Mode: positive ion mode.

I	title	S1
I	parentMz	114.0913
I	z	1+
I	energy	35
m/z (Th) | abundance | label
70.0656 | 100 | C4H8N+ loss of C2H4O
88.0762 | 62 | C4H10NO+ loss of C2H2
85.0237 | 17 | 
84.6045 | 17 | 
97.6936 | 17 | 
58.5485 | 16 | 
106.6131 | 16 | 
52.7790 | 14 | 
$$$$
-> C6H12NO+; most likely C6H11NO as [M+H]+. No structure assigned. Estimated probability 0.72. Elutes at 1210 s.
Possible structures for C6H11NO [M+H]+ (probability): 2,4,5-trimethyl-2,5-dihydro-1,3-oxazole, CC1=NC(C)OC1C: 0.26; something else: 0.74

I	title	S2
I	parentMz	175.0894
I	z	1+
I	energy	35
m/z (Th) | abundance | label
88.0218 | 100 | C3H6NS+ loss of C4H9NO
130.0318 | 92 | C5H8NOS+ loss of C2H7N
86.0063 | 6 | C3H4NS+ loss of C4H11NO
139.8468 | 6 | 
96.9671 | 5 | 
92.0768 | 5 | 
$$$$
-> [M+H]+ of C7H14N2OS; best candidate, uncertain: N,N-dimethylmorpholine-4-carbothioamide, CN(C)C(=S)N1CCOCC1. Estimated probability 0.59. Elutes at 1213 s.
Possible structures for C7H14N2OS [M+H]+ (probability): N,N-dimethylmorpholine-4-carbothioamide, CN(C)C(=S)N1CCOCC1: 0.59; something else: 0.41

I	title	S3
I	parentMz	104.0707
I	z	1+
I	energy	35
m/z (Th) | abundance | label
86.0605 | 100 | C4H8NO+ loss of H2O
104.0707 | 94 | C4H10NO2+ precursor
57.0341 | 21 | C3H5O+ loss of CH5NO
58.0657 | 20 | C3H8N+ loss of CH2O2
87.0443 | 9 | C4H7O2+ loss of NH3
68.8790 | 7 | 
63.9392 | 6 | 
50.9254 | 6 | 
$$$$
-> [M+H]+ of C4H9NO2; best candidate, uncertain: 3-aminoisobutanoic acid, CC(CN)C(=O)O. Estimated probability 0.62. Elutes at 1217 s.
Possible structures for C4H9NO2 [M+H]+ (probability): 3-aminoisobutanoic acid, CC(CN)C(=O)O: 0.62; something else: 0.38

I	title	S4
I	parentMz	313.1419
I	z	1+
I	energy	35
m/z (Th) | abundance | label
91.0545 | 100 | C7H7+
149.0229 | 46 | C8H5O3+
193.1338 | 7 | 
144.9274 | 5 | 
176.1060 | 3 | 
176.0241 | 3 | 
91.0327 | 2 | 
239.1400 | 2 | 
146.0076 | 2 | 
79.0377 | 2 | 
$$$$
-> Likely Benzyl butyl phthalate, CCCCOC(=O)c1ccccc1C(=O)OCc1ccccc1 or a close isomer (C19H20O4, [M+H]+). Estimated probability 0.86. Elutes at 1217 s.
Possible structures for C19H20O4 [M+H]+ (probability): Benzyl butyl phthalate, CCCCOC(=O)c1ccccc1C(=O)OCc1ccccc1: 0.86; something else: 0.14

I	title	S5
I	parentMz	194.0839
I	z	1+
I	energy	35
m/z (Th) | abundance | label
194.0841 | 100 | C7H16NO3S+ precursor
72.0812 | 55 | C4H10N+
123.0108 | 31 | C3H7O3S+ loss of C4H9N
147.0799 | 8 | 
141.0212 | 6 | 
135.0440 | 5 | 
71.0733 | 4 | 
70.0657 | 2 | 
59.0497 | 1 | 
$$$$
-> Ion formula probably C7H16NO3S+. Estimated probability 0.77. Elutes at 1221 s.

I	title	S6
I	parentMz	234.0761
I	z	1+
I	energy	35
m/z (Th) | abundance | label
144.9928 | 100 | C3H6NaO3S+ loss of C4H11NO
234.0756 | 38 | C7H17NNaO4S+ precursor
112.0736 | 18 | C4H11NNaO+
173.0811 | 12 | 
217.1075 | 11 | 
155.0705 | 8 | 
163.0039 | 6 | C3H8NaO4S+ loss of C4H9N
224.1413 | 3 | 
217.0364 | 3 | 
$$$$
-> [M+Na]+ of C7H17NO4S; best candidate, uncertain: C[N+](C)(CCO)CCCS(=O)(=O)[O-]. Estimated probability 0.59. Elutes at 1224 s.
Possible structures for C7H17NO4S [M+Na]+ (probability): C[N+](C)(CCO)CCCS(=O)(=O)[O-]: 0.59; something else: 0.41

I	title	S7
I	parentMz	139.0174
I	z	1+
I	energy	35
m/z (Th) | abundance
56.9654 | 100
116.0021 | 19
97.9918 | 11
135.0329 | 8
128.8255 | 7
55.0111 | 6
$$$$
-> Probably not a sample metabolite as such: calcium adduct ion, CaC4H7N2O+. This scan alone may not settle the call. Estimated probability 0.90. Elutes at 1224 s.

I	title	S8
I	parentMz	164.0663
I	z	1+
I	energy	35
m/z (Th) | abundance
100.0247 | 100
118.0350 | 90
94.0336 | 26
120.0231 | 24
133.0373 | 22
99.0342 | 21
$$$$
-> Probably not a sample metabolite as such: magnesium adduct ion, MgC6H10N3O+. This scan alone may not settle the call. Estimated probability 0.86. Elutes at 1228 s.

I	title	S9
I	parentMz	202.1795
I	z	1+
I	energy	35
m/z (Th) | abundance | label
202.1796 | 100 | C11H24NO2+ precursor
102.0915 | 33 | C5H12NO+
62.0607 | 14 | C2H8NO+
116.9072 | 4 | 
157.9312 | 4 | 
55.0107 | 4 | 
107.9908 | 4 | 
179.9377 | 4 | 
114.9278 | 3 | 
179.9539 | 3 | 
52.0249 | 3 | 
$$$$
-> Likely 4-Hydroxy-1-(2-hydroxyethyl)-2,2,6,6-tetramethylpiperidine, CC1(C)CC(O)CC(C)(C)N1CCO (C11H23NO2, [M+H]+). Estimated probability 0.75. Elutes at 1231 s.
Possible structures for C11H23NO2 [M+H]+ (probability): 4-Hydroxy-1-(2-hydroxyethyl)-2,2,6,6-tetramethylpiperidine, CC1(C)CC(O)CC(C)(C)N1CCO: 0.75; 1-(methoxymethyl)-2,2,6,6-tetramethylpiperidin-4-ol, COCN1C(C)(C)CC(O)CC1(C)C: 0.03; something else: 0.22

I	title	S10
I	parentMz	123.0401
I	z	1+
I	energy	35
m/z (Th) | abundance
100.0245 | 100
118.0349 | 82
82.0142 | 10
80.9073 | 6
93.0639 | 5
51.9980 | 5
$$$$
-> Probably not a sample metabolite as such: magnesium adduct ion, MgC4H7N2O+. Estimated probability 0.89. Elutes at 1231 s.

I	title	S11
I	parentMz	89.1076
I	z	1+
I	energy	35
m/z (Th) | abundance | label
72.0813 | 100 | C4H10N+ loss of NH3
72.0448 | 5 | 
$$$$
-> Tentatively Putrescine, NCCCCN or a related isomer (C4H12N2, [M+H]+). Estimated probability 0.62. Elutes at 1231 s.
Possible structures for C4H12N2 [M+H]+ (probability): Putrescine, NCCCCN: 0.46; something else: 0.54

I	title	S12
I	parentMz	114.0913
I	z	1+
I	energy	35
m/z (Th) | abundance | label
70.0657 | 100 | C4H8N+ loss of C2H4O
88.0762 | 55 | C4H10NO+ loss of C2H2
99.9890 | 21 | 
88.4471 | 19 | 
$$$$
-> The ion is C6H12NO+. Estimated probability 0.92. Elutes at 1234 s.
Possible structures for C6H11NO [M+H]+ (probability): 2,4,5-trimethyl-2,5-dihydro-1,3-oxazole, CC1=NC(C)OC1C: 0.26; something else: 0.74

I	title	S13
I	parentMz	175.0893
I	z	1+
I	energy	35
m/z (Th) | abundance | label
130.0319 | 100 | C5H8NOS+ loss of C2H7N
88.0219 | 85 | C3H6NS+ loss of C4H9NO
162.6559 | 5 | 
126.7717 | 5 | 
50.8608 | 5 | 
95.6736 | 5 | 
$$$$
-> [M+H]+ of C7H14N2OS; best candidate, uncertain: N,N-dimethylmorpholine-4-carbothioamide, CN(C)C(=S)N1CCOCC1. Estimated probability 0.59. Elutes at 1238 s.
Possible structures for C7H14N2OS [M+H]+ (probability): N,N-dimethylmorpholine-4-carbothioamide, CN(C)C(=S)N1CCOCC1: 0.59; something else: 0.41

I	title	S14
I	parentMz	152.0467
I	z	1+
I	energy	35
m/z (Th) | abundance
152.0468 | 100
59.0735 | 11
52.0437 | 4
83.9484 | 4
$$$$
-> Ion formula probably C6H11KNO+. Another ion of the same compound would help confirm this. Estimated probability 0.89. Elutes at 1238 s.

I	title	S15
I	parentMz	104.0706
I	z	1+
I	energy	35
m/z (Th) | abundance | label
86.0603 | 100 | C4H8NO+ loss of H2O
104.0708 | 94 | C4H10NO2+ precursor
58.0657 | 27 | C3H8N+ loss of CH2O2
57.0341 | 21 | C3H5O+ loss of CH5NO
55.9917 | 5 | 
$$$$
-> [M+H]+ of C4H9NO2; best candidate, uncertain: 3-aminoisobutanoic acid, CC(CN)C(=O)O. Estimated probability 0.62. Elutes at 1241 s.
Possible structures for C4H9NO2 [M+H]+ (probability): 3-aminoisobutanoic acid, CC(CN)C(=O)O: 0.62; something else: 0.38

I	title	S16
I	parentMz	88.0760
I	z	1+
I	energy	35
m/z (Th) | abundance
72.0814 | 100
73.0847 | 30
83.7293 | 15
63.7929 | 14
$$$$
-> The ion is C4H10NO+. Elutes at 1245 s.

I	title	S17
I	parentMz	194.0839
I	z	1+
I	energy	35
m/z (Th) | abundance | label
194.0841 | 100 | C7H16NO3S+ precursor
72.0813 | 55 | C4H10N+
123.0109 | 27 | C3H7O3S+ loss of C4H9N
147.0802 | 9 | 
135.0436 | 6 | 
141.0213 | 5 | 
71.0733 | 4 | 
148.1118 | 2 | 
59.0498 | 2 | 
141.0430 | 1 | 
57.0174 | 1 | 
50.9232 | 1 | 
$$$$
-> Ion formula probably C7H16NO3S+. Estimated probability 0.77. Elutes at 1245 s.

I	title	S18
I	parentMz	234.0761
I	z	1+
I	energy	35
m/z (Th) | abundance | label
144.9926 | 100 | C3H6NaO3S+ loss of C4H11NO
234.0758 | 31 | C7H17NNaO4S+ precursor
112.0733 | 13 | C4H11NNaO+
217.1068 | 9 | 
173.0810 | 7 | 
155.0700 | 5 | 
163.0031 | 4 | C3H8NaO4S+ loss of C4H9N
111.0442 | 3 | 
193.8152 | 2 | 
186.0206 | 2 | 
180.0572 | 2 | 
214.2168 | 2 | 
131.9583 | 2 | 
$$$$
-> [M+Na]+ of C7H17NO4S; best candidate, uncertain: C[N+](C)(CCO)CCCS(=O)(=O)[O-]. Estimated probability 0.59. Elutes at 1248 s.
Possible structures for C7H17NO4S [M+Na]+ (probability): C[N+](C)(CCO)CCCS(=O)(=O)[O-]: 0.59; something else: 0.41

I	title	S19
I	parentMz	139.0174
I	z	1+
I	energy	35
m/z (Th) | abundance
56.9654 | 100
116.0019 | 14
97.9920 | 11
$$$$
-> Probably not a sample metabolite as such: calcium adduct ion, CaC4H7N2O+. This scan alone may not settle the call. Estimated probability 0.90. Elutes at 1249 s.

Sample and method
Organism: Mus musculus
Mass spectrometer: Thermo Q Exactive Orbitrap
Preparation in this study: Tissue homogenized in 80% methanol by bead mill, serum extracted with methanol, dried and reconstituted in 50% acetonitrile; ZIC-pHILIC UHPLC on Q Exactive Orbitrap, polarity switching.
Material: fetal brain
Time: embryonic day 15
Health: normal pregnancy (euglycemic)
Treatment: 13C-glucose infusion of dam for 3 hours
Genotype: wild type dam
Title: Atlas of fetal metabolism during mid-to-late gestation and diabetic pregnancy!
